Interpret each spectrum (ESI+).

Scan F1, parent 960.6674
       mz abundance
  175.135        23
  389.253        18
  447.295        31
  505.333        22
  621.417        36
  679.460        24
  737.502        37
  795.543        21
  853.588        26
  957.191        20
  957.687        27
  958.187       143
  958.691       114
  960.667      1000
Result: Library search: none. Formula: undetermined. Eluted at 582 s.

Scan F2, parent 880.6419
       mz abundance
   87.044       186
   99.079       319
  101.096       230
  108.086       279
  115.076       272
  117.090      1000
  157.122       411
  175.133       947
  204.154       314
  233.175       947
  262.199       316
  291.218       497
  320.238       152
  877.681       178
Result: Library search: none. Formula: undetermined. Small ions: 115.076 C6H11O2+, 101.096 C6H13O+, 87.044 C4H7O2+. Eluted at 558 s.

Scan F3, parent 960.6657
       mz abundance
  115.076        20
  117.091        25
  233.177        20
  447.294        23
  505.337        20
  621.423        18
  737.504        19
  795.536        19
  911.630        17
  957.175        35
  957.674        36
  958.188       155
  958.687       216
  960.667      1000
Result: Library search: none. Formula: undetermined. Small ions: 117.091 C6H13O2+, 115.076 C6H11O2+. Eluted at 581 s.

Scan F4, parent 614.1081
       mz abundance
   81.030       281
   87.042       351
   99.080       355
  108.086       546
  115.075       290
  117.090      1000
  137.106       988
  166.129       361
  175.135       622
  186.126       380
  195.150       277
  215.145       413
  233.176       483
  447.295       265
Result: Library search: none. Formula: undetermined. Small ions: 115.075 C6H11O2+, 99.080 C6H11O+. Eluted at 571 s.

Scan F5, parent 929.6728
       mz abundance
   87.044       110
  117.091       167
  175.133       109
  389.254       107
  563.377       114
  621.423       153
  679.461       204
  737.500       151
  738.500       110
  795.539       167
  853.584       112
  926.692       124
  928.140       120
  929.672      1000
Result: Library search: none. Formula: undetermined. Small ions: 117.091 C6H13O2+, 87.044 C4H7O2+. Eluted at 569 s.

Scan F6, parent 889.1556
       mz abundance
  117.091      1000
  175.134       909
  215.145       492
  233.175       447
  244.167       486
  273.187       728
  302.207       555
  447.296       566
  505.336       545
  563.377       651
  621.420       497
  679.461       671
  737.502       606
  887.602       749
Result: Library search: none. Formula: undetermined. Small ions: 117.091 C6H13O2+. Eluted at 560 s.

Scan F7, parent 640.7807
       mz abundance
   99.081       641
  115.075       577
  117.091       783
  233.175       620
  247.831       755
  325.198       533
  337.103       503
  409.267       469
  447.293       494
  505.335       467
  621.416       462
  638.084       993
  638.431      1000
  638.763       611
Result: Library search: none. Formula: undetermined. Small ions: 117.091 C6H13O2+, 115.075 C6H11O2+, 99.081 C6H11O+. Eluted at 583 s.

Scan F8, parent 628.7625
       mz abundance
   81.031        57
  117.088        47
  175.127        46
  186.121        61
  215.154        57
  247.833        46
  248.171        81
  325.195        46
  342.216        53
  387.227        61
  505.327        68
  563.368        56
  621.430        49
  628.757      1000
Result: Likely inorganic or metal-containing ion. This scan alone may not settle the call. (p = 0.78). Eluted at 567 s.

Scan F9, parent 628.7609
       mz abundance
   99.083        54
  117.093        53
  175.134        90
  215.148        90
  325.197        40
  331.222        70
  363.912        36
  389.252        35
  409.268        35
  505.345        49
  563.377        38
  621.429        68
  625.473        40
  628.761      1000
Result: Likely inorganic or metal-containing ion. This scan alone may not settle the call. (p = 0.75). Eluted at 568 s.

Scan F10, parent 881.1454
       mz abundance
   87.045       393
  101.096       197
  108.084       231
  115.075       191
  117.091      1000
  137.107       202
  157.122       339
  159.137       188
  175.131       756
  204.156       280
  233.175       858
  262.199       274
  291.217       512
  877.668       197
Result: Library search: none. Formula: undetermined. Small ions: 137.107 C8H13N2+, 117.091 C6H13O2+, 87.045 C4H7O2+. Eluted at 557 s.

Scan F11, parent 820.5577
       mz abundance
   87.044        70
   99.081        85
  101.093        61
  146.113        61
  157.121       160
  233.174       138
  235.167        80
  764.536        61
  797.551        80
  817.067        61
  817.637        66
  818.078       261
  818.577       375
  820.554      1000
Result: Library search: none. Formula: undetermined. Small ions: 99.081 C6H11O+, 87.044 C4H7O2+. Eluted at 576 s.

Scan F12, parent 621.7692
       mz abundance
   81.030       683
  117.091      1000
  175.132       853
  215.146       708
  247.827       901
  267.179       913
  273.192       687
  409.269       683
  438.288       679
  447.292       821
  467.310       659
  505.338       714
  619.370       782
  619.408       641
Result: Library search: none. Formula: undetermined. Small ions: 117.091 C6H13O2+. Eluted at 572 s.

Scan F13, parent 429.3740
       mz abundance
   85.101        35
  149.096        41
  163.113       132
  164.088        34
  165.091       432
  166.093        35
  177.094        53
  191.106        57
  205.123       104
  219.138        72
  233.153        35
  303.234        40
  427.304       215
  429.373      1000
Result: Composition C29H49O2+; not identified further. This scan alone may not settle the call. (p = 0.97). Eluted at 579 s.

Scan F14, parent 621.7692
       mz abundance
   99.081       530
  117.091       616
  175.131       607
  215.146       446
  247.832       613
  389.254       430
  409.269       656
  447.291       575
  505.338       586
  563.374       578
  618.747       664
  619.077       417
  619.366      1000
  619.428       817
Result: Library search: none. Formula: undetermined. Small ions: 117.091 C6H13O2+, 99.081 C6H11O+. Eluted at 570 s.

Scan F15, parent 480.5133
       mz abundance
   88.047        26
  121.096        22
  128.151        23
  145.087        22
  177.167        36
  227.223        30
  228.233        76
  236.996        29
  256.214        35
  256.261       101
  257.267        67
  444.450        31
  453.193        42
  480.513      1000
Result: Tentative composition C32H66NO+. This scan alone may not settle the call. Eluted at 564 s.

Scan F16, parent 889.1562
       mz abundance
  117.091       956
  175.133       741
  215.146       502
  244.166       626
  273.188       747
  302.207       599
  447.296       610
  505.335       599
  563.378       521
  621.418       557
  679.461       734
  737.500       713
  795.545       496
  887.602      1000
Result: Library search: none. Formula: undetermined. Small ions: 117.091 C6H13O2+. Eluted at 561 s.

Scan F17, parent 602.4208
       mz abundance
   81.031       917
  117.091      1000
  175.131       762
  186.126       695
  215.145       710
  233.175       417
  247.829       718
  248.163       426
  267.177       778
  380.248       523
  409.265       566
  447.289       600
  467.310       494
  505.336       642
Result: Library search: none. Formula: undetermined. Small ions: 117.091 C6H13O2+. Eluted at 560 s.

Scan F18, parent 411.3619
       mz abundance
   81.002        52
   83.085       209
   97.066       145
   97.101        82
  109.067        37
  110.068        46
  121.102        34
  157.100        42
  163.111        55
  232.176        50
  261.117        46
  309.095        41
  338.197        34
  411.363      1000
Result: Peaks explained: 97.101 C7H13+, 83.085 C6H11+. Tentative composition C29H47O+. Eluted at 580 s.

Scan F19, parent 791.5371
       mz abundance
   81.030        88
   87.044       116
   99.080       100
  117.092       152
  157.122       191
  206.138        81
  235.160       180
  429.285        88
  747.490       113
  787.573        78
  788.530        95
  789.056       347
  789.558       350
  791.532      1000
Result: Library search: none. Formula: undetermined. Small ions: 157.122 C9H17O2+, 87.044 C4H7O2+. Eluted at 566 s.

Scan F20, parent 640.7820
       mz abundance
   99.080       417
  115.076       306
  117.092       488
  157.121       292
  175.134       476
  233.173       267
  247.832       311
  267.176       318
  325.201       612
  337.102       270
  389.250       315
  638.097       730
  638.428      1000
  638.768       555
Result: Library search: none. Formula: undetermined. Small ions: 115.076 C6H11O2+, 99.080 C6H11O+. Eluted at 582 s.

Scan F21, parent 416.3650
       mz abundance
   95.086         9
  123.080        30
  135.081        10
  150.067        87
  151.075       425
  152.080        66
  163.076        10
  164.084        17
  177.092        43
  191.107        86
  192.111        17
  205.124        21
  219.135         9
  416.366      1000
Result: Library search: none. Formula candidates: C24H51NO2P+ (score 0.11, explains 52%). Eluted at 563 s.

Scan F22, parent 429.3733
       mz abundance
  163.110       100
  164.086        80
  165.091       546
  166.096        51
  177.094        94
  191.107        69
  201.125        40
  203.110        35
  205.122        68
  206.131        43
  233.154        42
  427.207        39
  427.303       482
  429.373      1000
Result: Composition C29H49O2+; not identified further. This scan alone may not settle the call. Eluted at 580 s.

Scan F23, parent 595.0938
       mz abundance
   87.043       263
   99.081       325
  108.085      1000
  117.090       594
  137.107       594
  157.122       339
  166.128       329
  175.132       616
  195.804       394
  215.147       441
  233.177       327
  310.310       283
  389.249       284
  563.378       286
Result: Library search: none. Formula: undetermined. Small ions: 157.122 C9H17O2+, 137.107 C8H13N2+, 99.081 C6H11O+. Eluted at 560 s.

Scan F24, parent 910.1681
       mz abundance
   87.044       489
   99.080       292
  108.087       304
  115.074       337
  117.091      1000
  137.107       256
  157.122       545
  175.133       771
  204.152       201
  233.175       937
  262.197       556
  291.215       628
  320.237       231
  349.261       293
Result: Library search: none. Formula: undetermined. Small ions: 117.091 C6H13O2+, 99.080 C6H11O+, 87.044 C4H7O2+. Eluted at 573 s.

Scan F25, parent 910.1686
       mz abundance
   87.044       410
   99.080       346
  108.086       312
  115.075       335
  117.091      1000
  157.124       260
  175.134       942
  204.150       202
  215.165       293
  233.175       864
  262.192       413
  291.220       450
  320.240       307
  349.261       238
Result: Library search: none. Formula: undetermined. Small ions: 117.091 C6H13O2+, 99.080 C6H11O+, 87.044 C4H7O2+. Eluted at 571 s.

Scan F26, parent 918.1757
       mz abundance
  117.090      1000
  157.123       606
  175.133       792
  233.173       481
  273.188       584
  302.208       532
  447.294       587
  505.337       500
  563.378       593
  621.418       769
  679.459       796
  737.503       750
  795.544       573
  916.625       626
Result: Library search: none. Formula: undetermined. Small ions: 117.090 C6H13O2+. Eluted at 574 s.

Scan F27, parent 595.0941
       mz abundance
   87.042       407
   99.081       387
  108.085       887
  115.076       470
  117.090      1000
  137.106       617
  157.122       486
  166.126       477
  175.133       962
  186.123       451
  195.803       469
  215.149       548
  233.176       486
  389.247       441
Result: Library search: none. Formula: undetermined. Small ions: 115.076 C6H11O2+, 99.081 C6H11O+. Eluted at 562 s.

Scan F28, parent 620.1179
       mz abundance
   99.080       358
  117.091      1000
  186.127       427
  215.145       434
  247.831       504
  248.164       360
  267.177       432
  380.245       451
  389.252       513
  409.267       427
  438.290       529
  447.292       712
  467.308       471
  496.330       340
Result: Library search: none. Formula: undetermined. Small ions: 117.091 C6H13O2+, 99.080 C6H11O+. Eluted at 574 s.

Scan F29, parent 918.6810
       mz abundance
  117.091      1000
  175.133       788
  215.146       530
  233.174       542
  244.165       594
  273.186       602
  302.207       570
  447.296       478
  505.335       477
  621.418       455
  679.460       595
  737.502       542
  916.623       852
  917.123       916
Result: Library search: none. Formula: undetermined. Small ions: 117.091 C6H13O2+. Eluted at 573 s.

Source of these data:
Source: Homo sapiens
MS platform: maXis
Preparation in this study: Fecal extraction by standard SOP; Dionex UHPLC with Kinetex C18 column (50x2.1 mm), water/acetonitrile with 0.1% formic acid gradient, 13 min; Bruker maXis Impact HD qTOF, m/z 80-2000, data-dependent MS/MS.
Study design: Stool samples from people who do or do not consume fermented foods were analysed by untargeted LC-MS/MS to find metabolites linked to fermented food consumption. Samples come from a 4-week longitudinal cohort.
Material: feces
Project: Danone fermentation study
Repository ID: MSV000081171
